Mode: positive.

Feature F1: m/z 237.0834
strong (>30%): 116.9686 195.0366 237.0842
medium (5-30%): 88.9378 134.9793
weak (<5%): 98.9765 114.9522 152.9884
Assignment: Likely calcium adduct ion: CaC8H21O3S+. Elutes at 453 s.

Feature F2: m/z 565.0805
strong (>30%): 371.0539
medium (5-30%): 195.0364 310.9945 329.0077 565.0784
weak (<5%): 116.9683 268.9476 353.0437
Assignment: Tentative formulas, best first: C27H22N2O8PS+ (score 0.14, explains 100%). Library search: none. Elutes at 456 s.

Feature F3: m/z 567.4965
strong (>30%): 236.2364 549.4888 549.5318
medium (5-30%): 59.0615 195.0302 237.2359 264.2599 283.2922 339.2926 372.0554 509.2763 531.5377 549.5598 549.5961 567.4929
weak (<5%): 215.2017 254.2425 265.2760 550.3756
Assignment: Best ion formula, uncertain: C35H67O5+. Some main peaks are unassigned, so the spectrum may be mixed. Elutes at 456 s.

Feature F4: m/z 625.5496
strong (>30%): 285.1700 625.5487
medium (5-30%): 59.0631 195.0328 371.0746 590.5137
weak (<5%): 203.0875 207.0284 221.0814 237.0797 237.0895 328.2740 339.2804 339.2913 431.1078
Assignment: Ion formula C37H73N2O5+; adduct and structure open. Another ion of the same compound would help confirm this. Elutes at 457 s.

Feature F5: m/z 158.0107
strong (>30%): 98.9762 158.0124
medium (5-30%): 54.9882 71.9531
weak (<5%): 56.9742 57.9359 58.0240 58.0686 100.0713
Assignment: Reads as inorganic or metal-containing ion. Elutes at 458 s.

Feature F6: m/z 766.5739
strong (>30%): 766.5700 [precursor]
medium (5-30%): 184.0728 [C5H15NO4P+] 361.2743 [C23H37O3+] 406.3058 [C21H45NO4P+] 625.5542 [C42H73O3+]
weak (<5%): 100.1109 119.0861 [C9H11+] 217.0182 303.3136 484.2956 510.3843 579.5219 579.5554 580.5455 [C40H70NO+] 581.5255 581.5538 706.9557 707.4999 [C41H72O7P+ (C3H9N lost)] 723.5327 [C42H76O7P+ (C2H5N lost)] 748.5563
Assignment: Best ion formula, uncertain: C44H81NO7P+. Likely class: Glycerophospholipids. Elutes at 460 s.

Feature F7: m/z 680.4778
strong (>30%): 551.3278 [C34H48O4P+] 607.3887 [C38H56O4P+ (C4H11N lost)] 663.4504 [C42H64O4P+ (NH3 lost)]
medium (5-30%): 439.2031 [C26H32O4P+] 495.2648 [C30H40O4P+] 680.4767 [precursor]
Assignment: [M+NH4]+ of C42H63O4P; probably Tris(2,4-di-tert-butylphenyl)phosphate, CC(C)(C)c1ccc(OP(=O)(Oc2ccc(C(C)(C)C)cc2C(C)(C)C)Oc2ccc(C(C)(C)C)cc2C(C)(C)C)c(C(C)(C)C)c1 or a near isomer. Likely class: Organic phosphoric acids and derivatives. Elutes at 462 s.
Structure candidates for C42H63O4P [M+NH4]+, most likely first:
Tris(2,4-di-tert-butylphenyl)phosphate, CC(C)(C)c1ccc(OP(=O)(Oc2ccc(C(C)(C)C)cc2C(C)(C)C)Oc2ccc(C(C)(C)C)cc2C(C)(C)C)c(C(C)(C)C)c1: 36%
tris(3,5-ditert-butylphenyl) phosphate, CC(C)(C)c1cc(OP(=O)(Oc2cc(C(C)(C)C)cc(C(C)(C)C)c2)Oc2cc(C(C)(C)C)cc(C(C)(C)C)c2)cc(C(C)(C)C)c1: 4%
other: 60%

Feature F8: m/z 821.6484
strong (>30%): 821.6484 [precursor]
medium (5-30%): 638.5809 762.5756 [C43H82NNaO6P+ (C3H9N lost)] 763.6044
weak (<5%): 184.0730 761.4027 819.0092
Assignment: Probably SM 41:2;O2, C46H91N2O6P, as [M+Na]+. Elutes at 463 s.

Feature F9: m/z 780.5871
strong (>30%): 389.3039 [C25H41O3+] 780.5870 [precursor]
medium (5-30%): 392.2919 [C20H43NO4P+] 639.5720 [C43H75O3+]
weak (<5%): 294.3181 307.3037 512.3118 [C27H47NO6P+] 762.5679
Assignment: A weak lead: PE O-40:5, C45H82NO7P, [M+H]+. Elutes at 464 s.

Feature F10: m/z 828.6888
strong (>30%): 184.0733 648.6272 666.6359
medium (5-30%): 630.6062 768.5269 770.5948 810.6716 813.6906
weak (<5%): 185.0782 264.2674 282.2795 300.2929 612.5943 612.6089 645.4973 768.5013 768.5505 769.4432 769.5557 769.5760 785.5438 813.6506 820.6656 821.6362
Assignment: Mass differences fit C6H10O5 to 666.6359, C6H12O6 to 648.6272. No confident formula. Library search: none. Elutes at 465 s.

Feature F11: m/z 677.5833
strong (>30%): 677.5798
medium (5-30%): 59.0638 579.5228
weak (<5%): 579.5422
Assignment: Best ion formula, uncertain: C41H77N2O5+. Another ion of the same compound would help confirm this. Elutes at 466 s.

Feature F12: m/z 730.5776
strong (>30%): 339.2882 [C21H39O3+] 730.5729 [precursor]
medium (5-30%): 392.2912 [C20H43NO4P+] 589.5566 [C39H73O3+]
weak (<5%): 247.2443 265.2494 294.3143 307.3007 [C21H39O+] 367.3172 462.2913 571.5392 712.5674
Assignment: A weak lead: PE O-36:2, C41H80NO7P, [M+H]+. Elutes at 467 s.

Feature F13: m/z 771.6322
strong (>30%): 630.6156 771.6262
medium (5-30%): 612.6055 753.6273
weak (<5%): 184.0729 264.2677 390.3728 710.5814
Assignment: Mass differences fit H2O to 753.6273, C2H8NO4P to 630.6156. No confident formula. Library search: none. Elutes at 473 s.

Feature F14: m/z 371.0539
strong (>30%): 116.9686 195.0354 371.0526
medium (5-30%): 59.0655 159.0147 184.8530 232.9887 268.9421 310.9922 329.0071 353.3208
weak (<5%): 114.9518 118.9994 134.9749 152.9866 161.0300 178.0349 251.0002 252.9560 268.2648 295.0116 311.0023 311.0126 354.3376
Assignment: Reads as metal adduct ion. Elutes at 474 s.

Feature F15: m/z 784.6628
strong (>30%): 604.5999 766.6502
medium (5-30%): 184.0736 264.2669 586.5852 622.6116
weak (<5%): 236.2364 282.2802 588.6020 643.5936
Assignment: Ion formula C46H90NO8+; adduct and structure open. Elutes at 480 s.

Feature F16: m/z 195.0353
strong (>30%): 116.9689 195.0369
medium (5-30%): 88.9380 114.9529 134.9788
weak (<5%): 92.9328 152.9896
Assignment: Reads as inorganic or metal-containing ion. Elutes at 481 s.

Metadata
Species: Homo sapiens
Study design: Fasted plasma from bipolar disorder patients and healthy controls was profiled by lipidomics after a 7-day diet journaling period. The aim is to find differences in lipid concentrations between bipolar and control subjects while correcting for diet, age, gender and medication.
Material: fasted plasma
Clinical group: healthy control
Method: positive mode QTOF
Data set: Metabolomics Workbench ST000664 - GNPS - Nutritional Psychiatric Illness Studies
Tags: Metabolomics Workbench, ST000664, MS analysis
